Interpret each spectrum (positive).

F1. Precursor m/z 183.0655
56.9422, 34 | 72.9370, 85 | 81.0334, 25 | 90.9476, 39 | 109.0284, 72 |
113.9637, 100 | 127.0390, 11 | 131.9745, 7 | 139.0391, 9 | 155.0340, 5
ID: Likely formula C9H10O4 ([M+H]+, ion C9H11O4+). Much of the strong signal is not assigned to this ion. RT 4.6 min.

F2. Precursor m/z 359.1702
69.0332, 14 [C4H5O+] | 85.0282, 58 [C4H5O2+] | 97.0282, 11 [C5H5O2+] | 107.0852, 32 [C8H11+] | 133.1011, 38 [C10H13+] |
135.1168, 59 [C10H15+] | 161.0961, 29 [C11H13O+] | 163.0390, 19 [C9H7O3+] | 179.1069, 100 [C11H15O2+] | 197.1174, 64 [C11H17O3+]
ID: Tentatively CC1(C)CC(OC2OC(CO)C(O)C(O)C2O)CC2(C)OC(=O)C=C12 or a related isomer (C17H26O8, [M+H]+). Likely class: Organooxygen compounds. Estimated probability 0.59. RT 4.1 min.
Chance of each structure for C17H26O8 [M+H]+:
  CC1(C)CC(OC2OC(CO)C(O)C(O)C2O)CC2(C)OC(=O)C=C12, p=59%
  not listed, p=41%

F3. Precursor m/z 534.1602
111.0436, 8 [C6H7O2+] | 139.0390, 6 [C7H7O3+] | 161.0594, 15 [C10H9O2+] | 187.0388, 45 [C11H7O3+] | 251.0705, 26 [C16H11O3+] |
269.0810, 100 [C16H13O4+] | 279.0662, 9 | 297.0758, 11 [C17H13O5+] | 307.0605, 11 [C18H11O5+] | 325.0708, 6 [C18H13O6+]
ID: Ion formula probably C25H28NO12+. Estimated probability 0.63. RT 4.3 min.

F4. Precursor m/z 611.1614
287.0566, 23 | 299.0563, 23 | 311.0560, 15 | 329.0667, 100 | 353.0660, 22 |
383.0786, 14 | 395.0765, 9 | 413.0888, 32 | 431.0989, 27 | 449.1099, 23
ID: The ion is C27H31O16+. This scan alone may not settle the call. RT 4.1 min.

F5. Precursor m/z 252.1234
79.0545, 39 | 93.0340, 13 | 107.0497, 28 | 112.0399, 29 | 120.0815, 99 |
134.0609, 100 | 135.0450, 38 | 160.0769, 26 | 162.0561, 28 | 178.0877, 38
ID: The ion is C13H18NO4+. This ion alone may not settle the call. RT 4.5 min.

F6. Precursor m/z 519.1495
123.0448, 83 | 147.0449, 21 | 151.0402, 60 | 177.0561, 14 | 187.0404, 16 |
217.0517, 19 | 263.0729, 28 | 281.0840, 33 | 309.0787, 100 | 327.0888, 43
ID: The ion is C25H27O12+. This ion alone may not settle the call. RT 4.3 min.

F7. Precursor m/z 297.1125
91.0544, 7 [C7H7+] | 123.0447, 100 [C7H7O2+] | 131.0500, 8 [C9H7O+] | 137.0605, 23 [C8H9O2+] | 149.0611, 15
ID: Ion formula probably C18H17O4+. The call may need more than this one scan. Estimated probability 0.63. RT 4.4 min.
Chance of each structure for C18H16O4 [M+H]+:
  5,6,6a,7-tetrahydrobenzo[a]anthracene-3,4,9,10-tetrol, Oc1cc2c(cc1O)CC1CCc3c(ccc(O)c3O)C1=C2, p=13%
  Oc1ccc(C=CC=CC=Cc2ccc(O)c(O)c2)cc1O, p=8%
  not listed, p=79%

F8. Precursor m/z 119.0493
58.0650, 17 | 59.0684, 24 | 59.0728, 12 | 59.9302, 5 | 60.0762, 14 |
65.0385, 50 [C5H5+ (loss of C3H2O)] | 91.0541, 100 [C7H7+ (loss of CO)] | 119.0492, 7 [precursor]
ID: The ion is C8H7O+. Estimated probability 0.99. RT 4.6 min.
Chance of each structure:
  Phenylacetic acid, O=C(O)Cc1ccccc1 as [M+H-H2O]+, p=30%
  Benzofuran, c1ccc2occc2c1 as [M+H]+, p=14%
  not listed, p=56%

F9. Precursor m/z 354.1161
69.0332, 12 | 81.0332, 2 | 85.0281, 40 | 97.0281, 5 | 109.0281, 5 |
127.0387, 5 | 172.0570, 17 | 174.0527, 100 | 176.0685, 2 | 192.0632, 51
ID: Losses from the precursor: C6H10O5 to 192.0632, C6H12O6 to 174.0527. Formula candidates: C14H21NNaO8+ (score 0.77, explains 89%). Top candidate: [M+Na]+ of C14H21NO8. If C14H21NNaO8+: fragment formulas: 192.0632 C8H11NNaO3+, 174.0527 C8H9NNaO2+, 172.0570 C5H11NNaO4+, 127.0387 C6H7O3+, 109.0281 C6H5O2+, 97.0281 C5H5O2+, 85.0281 C4H5O2+, 69.0332 C4H5O+. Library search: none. RT 4.7 min.

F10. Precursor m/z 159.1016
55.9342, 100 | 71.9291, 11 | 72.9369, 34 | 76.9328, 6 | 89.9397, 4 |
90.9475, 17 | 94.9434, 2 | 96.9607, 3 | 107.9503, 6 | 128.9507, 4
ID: Ion formula probably C8H15O3+. The call may need more than this one scan. Much of the strong signal is not assigned to this ion. RT 4.1 min.

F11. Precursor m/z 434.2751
69.0334, 44 [C4H5O+] | 73.0283, 36 [C3H5O2+] | 85.0283, 100 [C4H5O2+] | 87.0440, 11 [C4H7O2+] | 97.0283, 61 [C5H5O2+] |
105.0697, 10 [C8H9+] | 109.0284, 16 [C6H5O2+] | 115.0390, 25 [C5H7O3+] | 127.0390, 26 [C6H7O3+] | 145.0498, 13 [C6H9O4+]
ID: Likely formula C21H36O8 ([M+NH4]+, ion C21H40NO8+). Estimated probability 0.76. RT 4.4 min.

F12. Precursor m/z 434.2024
69.0333, 24 [C4H5O+] | 73.0282, 38 [C3H5O2+] | 85.0282, 86 [C4H5O2+] | 97.0281, 35 [C5H5O2+] | 147.0440, 100 [C9H7O2+] |
148.0473, 22 | 191.9867, 42 | 192.9897, 46 | 218.9742, 55 | 271.0058, 29
ID: Tentatively OCC1OC(OCCc2ccccc2)C(O)C(OC2OCC(O)C(O)C2O)C1O or a related isomer (C19H28O10, [M+NH4]+). Likely class: Organooxygen compounds. Estimated probability 0.50. RT 4.3 min.

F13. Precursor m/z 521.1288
107.0492, 67 [C7H7O+] | 119.0497, 11 [C8H7O+] | 123.0443, 12 [C7H7O2+] | 135.0444, 54 [C8H7O2+] | 139.0394, 11 [C7H7O3+] |
145.0288, 12 [C9H5O2+] | 163.0393, 100 [C9H7O3+] | 187.0399, 21 | 297.0773, 12 | 325.0719, 97
ID: Ion formula probably C24H25O13+. This ion alone may not settle the call. Estimated probability 0.70. RT 4.8 min.

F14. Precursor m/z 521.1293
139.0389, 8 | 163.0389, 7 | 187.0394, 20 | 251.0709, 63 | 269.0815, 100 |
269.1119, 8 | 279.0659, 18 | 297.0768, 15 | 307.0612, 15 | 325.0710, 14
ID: Ion formula probably C24H25O13+. RT 4.1 min.

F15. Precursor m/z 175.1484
53.9389, 34 | 55.0541, 20 [C4H7+] | 69.0696, 19 [C5H9+] | 91.0540, 38 [C7H7+ (loss of C6H12)] | 105.0697, 58 [C8H9+ (loss of C5H10)] |
119.0855, 64 [C9H11+ (loss of C4H8)] | 128.0619, 35 | 129.0700, 100 | 133.1012, 42 [C10H13+ (loss of C3H6)] | 160.0520, 20
ID: Ion formula probably C13H19+. Estimated probability 0.84. RT 4.5 min.

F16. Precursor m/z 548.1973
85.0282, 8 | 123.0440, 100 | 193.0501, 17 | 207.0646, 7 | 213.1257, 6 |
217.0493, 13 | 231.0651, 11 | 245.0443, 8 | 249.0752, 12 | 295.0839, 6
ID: Small ions: 123.0440 C7H7O2+, 85.0282 C4H5O2+. No formula scored well. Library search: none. RT 4.1 min.

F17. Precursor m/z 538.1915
103.0542, 3 | 123.0441, 5 [C7H7O2+] | 131.0492, 12 [C9H7O+] | 149.0597, 19 [C9H9O2+] | 163.0390, 100 [C9H7O3+] |
255.0658, 3 | 265.0858, 3 | 283.0960, 3 | 293.0813, 3 | 311.0912, 4 [C18H15O5+]
ID: Ion formula probably C25H32NO12+. Estimated probability 0.64. RT 4.3 min.

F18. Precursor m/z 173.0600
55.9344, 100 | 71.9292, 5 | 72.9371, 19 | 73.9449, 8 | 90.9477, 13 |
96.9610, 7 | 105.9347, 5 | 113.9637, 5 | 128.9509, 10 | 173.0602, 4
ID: Ion formula probably C11H9O2+. The call may need more than this one scan. Much of the strong signal is not assigned to this ion. RT 5.0 min.

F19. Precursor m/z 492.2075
69.0333, 14 [C4H5O+] | 85.0282, 100 [C4H5O2+] | 97.0283, 30 [C5H5O2+] | 99.0438, 6 [C5H7O2+] | 109.0283, 10 [C6H5O2+] |
123.0440, 32 [C7H7O2+] | 127.0389, 27 [C6H7O3+] | 133.0649, 6 [C9H9O+] | 145.0495, 14 [C6H9O4+] | 151.0754, 55 [C9H11O2+]
ID: [M+NH4]+ of C21H30O12; probably C=CCc1ccc(OC2OC(COC3OC(CO)C(O)C(O)C3O)C(O)C(O)C2O)c(O)c1 or a near isomer. Likely class: Organooxygen compounds. Estimated probability 0.80. RT 4.3 min.

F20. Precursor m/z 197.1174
79.0545, 10 [C6H7+] | 81.0702, 13 [C6H9+] | 91.0546, 23 [C7H7+] | 93.0702, 32 [C7H9+] | 105.0704, 37 [C8H9+ (loss of C3H8O3)] |
107.0860, 100 [C8H11+ (loss of C3H6O3)] | 109.0648, 9 [C7H9O+ (loss of C4H8O2)] | 119.0861, 13 [C9H11+ (loss of C2H6O3)] | 121.1017, 18 [C9H13+ (loss of C2H4O3)] | 133.1017, 56 [C10H13+ (loss of CH2O2 + H2O)]
ID: Tentatively Loliolide, CC1(C)CC(O)CC2(C)OC(=O)C=C12 or a related isomer (C11H16O3, [M+H]+). Estimated probability 0.64. RT 4.5 min.
Chance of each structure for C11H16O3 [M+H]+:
  Loliolide, CC1(C)CC(O)CC2(C)OC(=O)C=C12, p=43%
  9-ethyl-8-hydroxy-4-oxatricyclo[5.2.1.02,6]decan-3-one, CCC1C(O)C2CC1C1C(=O)OCC21, p=5%
  8-ethyl-9-hydroxy-4-oxatricyclo[5.2.1.02,6]decan-3-one, CCC1C(O)C2CC1C1COC(=O)C21, p=4%
  8-hydroxy-5,5-dimethyl-4-oxatricyclo[5.2.1.02,6]decan-3-one, CC1(C)OC(=O)C2C3CC(O)C(C3)C21, p=4%
  not listed, p=44%

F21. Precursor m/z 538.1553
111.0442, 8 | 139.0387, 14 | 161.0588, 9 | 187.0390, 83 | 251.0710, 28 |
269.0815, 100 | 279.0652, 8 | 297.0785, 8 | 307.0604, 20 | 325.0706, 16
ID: Ion formula probably C24H28NO13+. RT 4.1 min.

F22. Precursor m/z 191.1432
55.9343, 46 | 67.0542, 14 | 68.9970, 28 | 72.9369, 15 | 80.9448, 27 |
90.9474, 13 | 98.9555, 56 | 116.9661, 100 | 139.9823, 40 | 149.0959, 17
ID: The ion is C13H19O+. This scan alone may not settle the call. Much of the strong signal is not assigned to this ion. RT 4.7 min.

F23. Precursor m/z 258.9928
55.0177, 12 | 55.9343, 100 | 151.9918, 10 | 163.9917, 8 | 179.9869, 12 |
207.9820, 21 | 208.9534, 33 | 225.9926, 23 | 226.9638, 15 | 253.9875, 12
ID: Reads as inorganic or metal-containing ion. Estimated probability 0.80. RT 4.6 min.

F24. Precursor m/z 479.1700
123.0440, 100 [C7H7O2+] | 131.0489, 11 [C9H7O+] | 137.0238, 4 [C7H5O3+] | 149.0597, 15 [C9H9O2+] | 161.0598, 53 [C10H9O2+] |
173.0602, 5 [C11H9O2+] | 187.0756, 6 [C12H11O2+] | 295.0976, 17 | 297.1133, 4
ID: Ion formula probably C27H27O8+. Estimated probability 0.78. RT 5.0 min.

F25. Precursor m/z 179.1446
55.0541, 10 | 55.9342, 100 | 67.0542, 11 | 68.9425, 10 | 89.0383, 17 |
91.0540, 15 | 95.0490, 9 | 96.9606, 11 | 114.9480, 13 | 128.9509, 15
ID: Small ions: 95.0490 C6H7O+, 91.0540 C7H7+, 67.0542 C5H7+, 55.0541 C4H7+. Often a marker: 91.0540 (benzyl or tropylium); isomers are possible. No formula scored well. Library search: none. RT 4.0 min.

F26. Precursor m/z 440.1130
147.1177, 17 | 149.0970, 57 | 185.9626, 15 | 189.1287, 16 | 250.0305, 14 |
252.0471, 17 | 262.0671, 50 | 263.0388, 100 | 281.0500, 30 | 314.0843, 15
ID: No formula scored well. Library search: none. RT 4.0 min.

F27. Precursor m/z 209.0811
65.0389, 54 [C5H5+] | 67.0545, 22 [C5H7+] | 68.9974, 65 [C3HO2+] | 79.0546, 14 [C6H7+] | 83.0495, 14 [C5H7O+] |
93.0340, 100 [C6H5O+] | 95.0496, 9 [C6H7O+] | 107.0498, 34 [C7H7O+] | 135.0450, 18 | 149.0971, 16
ID: Likely formula C11H12O4 ([M+H]+, ion C11H13O4+). Estimated probability 0.78. RT 4.7 min.

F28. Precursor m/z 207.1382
55.0545, 9 [C4H7+] | 67.0545, 34 [C5H7+] | 91.0546, 14 [C7H7+] | 93.0703, 17 [C7H9+] | 95.0860, 100 [C7H11+] |
105.0704, 13 [C8H9+] | 107.0861, 11 [C8H11+] | 119.0863, 17 [C9H11+ (loss of C4H8O2)] | 123.0811, 9 [C8H11O+ (loss of C5H8O)] | 149.0972, 12
ID: Likely formula C13H20O3 ([M+H-H2O]+, ion C13H19O2+). This scan alone may not settle the call. Estimated probability 0.76. RT 4.7 min.

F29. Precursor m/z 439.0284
101.0172, 15 [C3H5N2S+] | 119.0497, 7 [C8H7O+] | 147.0450, 100 | 148.0485, 61 | 192.9913, 8 |
218.9758, 15 | 219.9798, 13 | 260.9824, 10 [C9H7Cl2N2O3+] | 272.9822, 9 [C10H7Cl2N2O3+] | 318.9871, 9
ID: Ion formula probably C19H17Cl2N2O4S+. Estimated probability 0.64. RT 4.3 min.

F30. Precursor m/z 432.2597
95.0853, 100 [C7H11+] | 96.0887, 41 | 123.0804, 27 [C8H11O+] | 135.1167, 29 [C10H15+] | 136.1202, 26 |
149.0960, 32 [C10H13O+] | 150.0993, 27 | 190.1306, 25 | 207.1382, 27 [C13H19O2+] | 208.1415, 41
ID: Likely formula C21H34O8 ([M+NH4]+, ion C21H38NO8+). This scan alone may not settle the call. Estimated probability 0.89. RT 4.0 min.

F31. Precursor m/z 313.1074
123.0447, 100 [C7H7O2+] | 131.0501, 8 | 137.0241, 8 [C7H5O3+] | 137.0607, 12 | 147.0448, 8 [C9H7O2+] |
161.0608, 9 | 175.0766, 16 | 203.0875, 7 | 231.0827, 8 | 249.0935, 10
ID: Ion formula probably C18H17O5+. The call may need more than this one scan. Estimated probability 0.56. RT 4.5 min.

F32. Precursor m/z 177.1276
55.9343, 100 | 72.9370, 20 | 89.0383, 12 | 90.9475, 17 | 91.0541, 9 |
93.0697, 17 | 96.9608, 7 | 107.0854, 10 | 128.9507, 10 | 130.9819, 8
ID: The ion is C12H17O+. This ion alone may not settle the call. Much of the strong signal is not assigned to this ion. RT 4.8 min.

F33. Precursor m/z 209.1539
65.0384, 51 [C5H5+] | 67.0540, 23 [C5H7+] | 68.9969, 65 [C3HO2+] | 71.0126, 7 [C3H3O2+] | 79.0540, 15 [C6H7+] |
83.0490, 15 [C5H7O+] | 93.0333, 100 [C6H5O+] | 107.0490, 30 [C7H7O+] | 135.0441, 15 | 149.0962, 24 [C10H13O+ (loss of C3H8O)]
ID: Likely formula C13H20O2 ([M+H]+, ion C13H21O2+). Estimated probability 0.82. RT 4.7 min.

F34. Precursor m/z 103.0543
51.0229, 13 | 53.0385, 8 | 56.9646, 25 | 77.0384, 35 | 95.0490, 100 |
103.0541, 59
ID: The ion is C8H7+. Much of the strong signal is not assigned to this ion. RT 4.9 min.

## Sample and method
Organism: Piper
Mass spectrometer: Orbitrap ID-X
Study design: Twenty-seven Piper species were profiled by untargeted LC-HRMS to survey their chemistry, especially alkaloids. Leaf extracts were analysed in data-dependent acquisition mode. Each run is a different species.
Preparation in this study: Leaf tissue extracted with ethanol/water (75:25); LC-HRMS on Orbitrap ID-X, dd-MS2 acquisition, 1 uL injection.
Material: leaf
Method: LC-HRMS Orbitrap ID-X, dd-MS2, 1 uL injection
Extract: ethanol/water 75:25
Data set: Piper Plants LC-HRMS Screening
Keywords: Piper, Plants, DDA Acquisition, Alkaloids
